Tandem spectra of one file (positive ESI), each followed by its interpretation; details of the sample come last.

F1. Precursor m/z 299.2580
vs (70-100%) | 57.070 [C4H9+], 71.086 [C5H11+], 81.070 [C6H9+], 95.085 [C7H11+]
s (30-70%) | 67.055 [C5H7+], 69.070 [C5H9+], 83.086 [C6H11+], 97.101 [C7H13+], 107.086 [C8H11+ (loss of C10H24O3)], 109.101 [C8H13+ (loss of C10H22O3)], 111.117 [C8H15+ (loss of C10H20O3)], 123.117 [C9H15+ (loss of C9H20O3)], 141.128 [C9H17O+ (loss of C9H18O2)], 184.889
ID: C18H35O3+; most likely C18H34O3 as [M+H]+. No structure assigned. Likely class: Fatty Acyls. RT 365 s.
Chance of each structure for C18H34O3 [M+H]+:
  46% 9-Oxooctadecanoic acid, CCCCCCCCCC(=O)CCCCCCCC(=O)O
  5% 10-Oxooctadecanoic acid, CCCCCCCCC(=O)CCCCCCCCC(=O)O
  4% FA 18:1+1O, CCCCCCCCC1OC1CCCCCCCC(=O)O
  45% none of these

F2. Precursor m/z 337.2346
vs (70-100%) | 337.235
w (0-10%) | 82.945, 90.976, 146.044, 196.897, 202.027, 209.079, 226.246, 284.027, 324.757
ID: Best ion formula, uncertain: C18H34NaO4+. A better scan would help confirm this. RT 287 s.

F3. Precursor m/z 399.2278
vs (70-100%) | 168.102 [C9H14NO2+]
s (30-70%) | 293.186 [C16H25N2O3+ (loss of C7H6O)]
m (10-30%) | 64.978, 107.049 [C7H7O+], 108.081 [C7H10N+], 128.954, 149.060 [C9H9O2+], 169.106, 274.145 [C16H20NO3+ (loss of C7H11NO)]
w (0-10%) | 57.070 [C4H9+], 80.948, 83.086 [C6H11+], 129.055 [C6H9O3+], 324.282
ID: Best ion formula, uncertain: C23H31N2O4+. RT 228 s.

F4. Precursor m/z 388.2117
vs (70-100%) | 163.075 [C10H11O2+]
m (10-30%) | 90.977, 105.034 [C7H5O+]
w (0-10%) | 89.060, 91.889, 118.867, 147.892, 150.822, 164.078, 176.212, 184.889, 292.282, 346.676, 363.323
ID: C22H30NO5+; most likely C22H26O5 as [M+NH4]+. No structure assigned. A better scan would help confirm this. RT 340 s.

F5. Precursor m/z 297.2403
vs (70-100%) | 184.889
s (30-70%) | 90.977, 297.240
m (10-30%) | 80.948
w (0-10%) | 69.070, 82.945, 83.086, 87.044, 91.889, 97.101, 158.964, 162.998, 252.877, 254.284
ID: Best ion formula, uncertain: C16H34NaO3+. This ion alone may not settle the call. Some main peaks are unassigned, so the spectrum may be mixed. RT 373 s.

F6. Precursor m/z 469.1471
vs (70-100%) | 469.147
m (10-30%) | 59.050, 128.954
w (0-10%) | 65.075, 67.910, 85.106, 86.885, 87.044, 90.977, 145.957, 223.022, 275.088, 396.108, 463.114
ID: The ion is C23H26NaO9+. This ion alone may not settle the call. RT 257 s.

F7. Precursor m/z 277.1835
vs (70-100%) | 80.948, 259.172 [C14H27O2S+ (loss of H2O)]
m (10-30%) | 64.978, 69.070 [C5H9+], 81.070 [C6H9+ (loss of C8H20O3S)], 83.086 [C6H11+ (loss of C8H18O3S)], 95.085 [C7H11+ (loss of C7H18O3S)], 109.101 [C8H13+ (loss of C6H16O3S)], 135.117 [C10H15+ (loss of C4H14O3S)], 149.023, 157.083, 164.930, 171.138 [C10H19O2+ (loss of C4H10OS)], 260.175
ID: C14H29O3S+; most likely C14H28O3S as [M+H]+. No structure assigned. RT 247 s.

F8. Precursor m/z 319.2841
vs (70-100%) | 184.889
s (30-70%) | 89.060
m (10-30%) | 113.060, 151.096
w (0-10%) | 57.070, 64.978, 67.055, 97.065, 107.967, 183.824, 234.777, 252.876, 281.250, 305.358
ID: The ion is C18H39O4+. Some main peaks are unassigned, so the spectrum may be mixed. RT 362 s.

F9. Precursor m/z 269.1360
vs (70-100%) | 269.136 [C12H22NaO5+ precursor]
m (10-30%) | 69.070 [C5H9+], 113.096 [C7H13O+ (loss of C5H9NaO4)]
w (0-10%) | 57.070 [C4H9+], 80.948, 97.101 [C7H13+ (loss of C5H9NaO5)], 107.086 [C8H11+ (loss of C4H11NaO5)], 111.960, 121.101 [C9H13+ (loss of C3H9NaO5)], 123.081 [C8H11O+ (loss of C4H11NaO4)], 127.088, 135.117 [C10H15+ (loss of C2H7NaO5)], 251.200, 252.141
ID: Best ion formula, uncertain: C12H22NaO5+. This spectrum alone may not be enough to confirm it. RT 267 s.

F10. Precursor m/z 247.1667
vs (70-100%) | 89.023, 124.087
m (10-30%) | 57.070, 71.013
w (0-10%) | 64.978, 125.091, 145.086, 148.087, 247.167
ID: The ion is C14H24NaO2+. This ion alone may not settle the call. RT 271 s.

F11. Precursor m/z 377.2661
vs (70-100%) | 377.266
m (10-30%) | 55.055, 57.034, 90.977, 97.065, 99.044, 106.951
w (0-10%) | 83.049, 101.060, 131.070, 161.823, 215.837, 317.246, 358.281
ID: Best ion formula, uncertain: C21H38NaO4+. A better scan would help confirm this. RT 297 s.

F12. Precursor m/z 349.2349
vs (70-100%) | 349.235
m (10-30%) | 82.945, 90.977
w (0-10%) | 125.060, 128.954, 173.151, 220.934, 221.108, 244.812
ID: The ion is C19H34NaO4+. This ion alone may not settle the call. RT 320 s.

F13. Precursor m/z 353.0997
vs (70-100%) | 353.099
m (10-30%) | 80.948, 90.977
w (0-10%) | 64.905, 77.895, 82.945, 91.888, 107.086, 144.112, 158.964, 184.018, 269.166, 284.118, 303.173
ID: The ion is C18H18NaO6+. This ion alone may not settle the call. RT 260 s.

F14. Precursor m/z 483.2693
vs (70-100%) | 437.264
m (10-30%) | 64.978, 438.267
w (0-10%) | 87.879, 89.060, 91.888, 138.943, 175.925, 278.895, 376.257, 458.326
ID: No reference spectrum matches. Tentative formulas, best first: C24H39N2O8+ (38% of fragment height). Precursor loses CH2O2 to 437.264. RT 297 s.

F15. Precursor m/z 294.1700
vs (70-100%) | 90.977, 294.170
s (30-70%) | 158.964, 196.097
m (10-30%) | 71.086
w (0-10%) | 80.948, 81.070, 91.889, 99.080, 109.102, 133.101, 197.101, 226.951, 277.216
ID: Best ion formula, uncertain: C16H24NO4+. This spectrum alone may not be enough to confirm it. RT 284 s.

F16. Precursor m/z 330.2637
vs (70-100%) | 149.060 [C9H9O2+ (loss of C9H27NO2)]
m (10-30%) | 57.070 [C4H9+], 81.070 [C6H9+], 90.977, 91.888, 95.086 [C7H11+], 97.101 [C7H13+], 109.101 [C8H13+], 125.096 [C8H13O+], 127.112 [C8H15O+], 277.216 [C18H29O2+ (loss of 2 H2O + NH3)], 295.227 [C18H31O3+ (loss of H2O + NH3)]
w (0-10%) | 107.086 [C8H11+], 189.112 [C9H17O4+ (loss of C9H19N)]
ID: C18H36NO4+; most likely C18H32O4 as [M+NH4]+. No structure assigned. RT 335 s.

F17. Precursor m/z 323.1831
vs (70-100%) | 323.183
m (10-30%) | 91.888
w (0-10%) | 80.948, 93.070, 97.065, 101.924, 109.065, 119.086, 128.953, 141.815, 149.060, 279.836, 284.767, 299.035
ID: The ion is C16H28NaO5+. This ion alone may not settle the call. RT 243 s.

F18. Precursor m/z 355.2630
vs (70-100%) | 309.258 [C23H33+ (loss of CH2O2)], 355.263 [C24H35O2+ precursor]
s (30-70%) | 90.977, 145.101 [C11H13+]
m (10-30%) | 149.133 [C11H17+], 199.149 [C15H19+ (loss of C9H16O2)], 220.934, 310.261
w (0-10%) | 107.086 [C8H11+], 147.117 [C11H15+], 161.133 [C12H17+ (loss of C12H18O2)], 245.153 [C16H21O2+ (loss of C8H14)], 288.922, 337.253 [C24H33O+ (loss of H2O)]
ID: Tentatively 12-Ketolithocholic acid, CC(CCC(=O)O)C1CCC2C3CCC4CC(O)CCC4(C)C3CC(=O)C12C (C24H38O4, [M+H-2H2O]+). RT 281 s.
Chance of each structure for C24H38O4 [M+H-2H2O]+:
  69% 12-Ketolithocholic acid, CC(CCC(=O)O)C1CCC2C3CCC4CC(O)CCC4(C)C3CC(=O)C12C
  31% none of these

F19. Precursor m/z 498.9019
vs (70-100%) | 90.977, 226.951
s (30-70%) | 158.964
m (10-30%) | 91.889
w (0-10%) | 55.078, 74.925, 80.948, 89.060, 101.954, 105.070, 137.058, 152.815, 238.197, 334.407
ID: Reads as salt cluster ion (C7H3O10F6Na6+). RT 351 s.

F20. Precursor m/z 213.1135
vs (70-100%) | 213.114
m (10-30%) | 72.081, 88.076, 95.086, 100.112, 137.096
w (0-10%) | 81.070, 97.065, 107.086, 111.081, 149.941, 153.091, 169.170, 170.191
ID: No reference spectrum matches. Formula: undetermined. By mass alone: 153.091 C9H13O2+, 137.096 C9H13O+, 111.081 C7H11O+, 107.086 C8H11+, 100.112 C6H14N+, 97.065 C6H9O+, 95.086 C7H11+, 81.070 C6H9+, 72.081 C4H10N+. RT 382 s.

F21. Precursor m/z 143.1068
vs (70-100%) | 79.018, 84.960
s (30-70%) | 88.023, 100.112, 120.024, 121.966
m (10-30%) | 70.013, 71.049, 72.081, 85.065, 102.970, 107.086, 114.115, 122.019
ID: Best ion formula, uncertain: C8H15O2+. Some main peaks are unassigned, so the spectrum may be mixed. RT 230 s.

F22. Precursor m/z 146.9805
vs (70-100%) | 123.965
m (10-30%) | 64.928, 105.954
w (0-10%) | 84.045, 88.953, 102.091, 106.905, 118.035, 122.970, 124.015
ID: Reads as inorganic or metal-containing ion. RT 271 s.

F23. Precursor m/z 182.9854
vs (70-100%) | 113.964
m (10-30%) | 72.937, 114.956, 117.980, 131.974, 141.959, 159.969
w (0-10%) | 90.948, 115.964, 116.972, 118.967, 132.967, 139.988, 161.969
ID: Reads as inorganic or metal-containing ion. RT 376 s.

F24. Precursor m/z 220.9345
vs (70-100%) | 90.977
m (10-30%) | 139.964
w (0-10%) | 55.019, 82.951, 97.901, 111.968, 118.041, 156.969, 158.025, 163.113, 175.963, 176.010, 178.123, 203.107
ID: Reads as inorganic or metal-containing ion. RT 342 s.

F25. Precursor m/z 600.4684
vs (70-100%) | 89.060 [C4H9O2+]
s (30-70%) | 133.086 [C6H13O3+]
m (10-30%) | 177.112 [C8H17O4+]
w (0-10%) | 87.044 [C4H7O2+], 415.254 [C18H39O10+ (loss of C12H27N)]
ID: Likely Polidocanol, CCCCCCCCCCCCOCCOCCOCCOCCOCCOCCOCCOCCOCCO or a close isomer (C30H62O10, [M+NH4]+). Likely class: Organooxygen compounds. RT 353 s.
Chance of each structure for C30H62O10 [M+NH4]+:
  84% Polidocanol, CCCCCCCCCCCCOCCOCCOCCOCCOCCOCCOCCOCCOCCO
  16% none of these

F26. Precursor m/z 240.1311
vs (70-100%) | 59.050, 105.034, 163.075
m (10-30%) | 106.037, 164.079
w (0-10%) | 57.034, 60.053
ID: C13H19O4+; most likely C13H18O4 as [M+H]+. No structure assigned. The selected precursor is its M+1 isotope peak. RT 233 s.

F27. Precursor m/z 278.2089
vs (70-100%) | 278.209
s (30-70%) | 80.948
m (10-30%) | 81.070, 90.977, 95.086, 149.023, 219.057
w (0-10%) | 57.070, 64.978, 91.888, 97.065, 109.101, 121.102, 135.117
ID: The ion is C15H29NNaO2+. This ion alone may not settle the call. RT 288 s.

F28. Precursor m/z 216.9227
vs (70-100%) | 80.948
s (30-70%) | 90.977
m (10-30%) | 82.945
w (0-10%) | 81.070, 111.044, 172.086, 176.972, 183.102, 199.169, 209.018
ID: Reads as salt cluster ion (C2O2ClF3Na3+). RT 263 s.

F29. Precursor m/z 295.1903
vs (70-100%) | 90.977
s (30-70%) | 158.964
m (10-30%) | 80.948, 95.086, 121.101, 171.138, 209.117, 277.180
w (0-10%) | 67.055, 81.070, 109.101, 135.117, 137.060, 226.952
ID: Best ion formula, uncertain: C17H27O4+. Some main peaks are unassigned, so the spectrum may be mixed. RT 262 s.

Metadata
Organism or sample type: Homo sapiens
Acquired on: Q Exactive
Preparation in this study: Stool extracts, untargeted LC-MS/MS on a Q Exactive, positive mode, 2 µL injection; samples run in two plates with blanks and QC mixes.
Method: positive mode, Q Exactive
Clinical group: schizophrenia
Material: stool
Project: Schizophrenia and aging study
Keywords: Metabolomics, Stool, LC/MS
Repository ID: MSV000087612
